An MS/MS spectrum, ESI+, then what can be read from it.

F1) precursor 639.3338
strong (>30%): 639.335 [C28H56KO13+ (precursor)]
weak (<5%): 155.070 173.081 [C8H13O4+] 217.110 103.077 219.079 [C11H16KO2+] 583.340
Result: [M+K]+ of C28H56O13; best candidate, uncertain: C=CCOCCOCCOCCOCCOCCOCCOCCOCCOCCOCCOCCOCCOC. This ion alone may not settle the call. Estimated probability 0.50. Retention time: 239 s.

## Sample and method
Species: Homo sapiens
Mass spectrometer: Q Exactive
Study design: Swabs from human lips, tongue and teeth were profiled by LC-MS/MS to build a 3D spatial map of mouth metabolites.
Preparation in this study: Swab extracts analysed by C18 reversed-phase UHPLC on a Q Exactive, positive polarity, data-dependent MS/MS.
Method: C18 RP-UHPLC, Q Exactive, positive mode
Material: mouth swab
Study: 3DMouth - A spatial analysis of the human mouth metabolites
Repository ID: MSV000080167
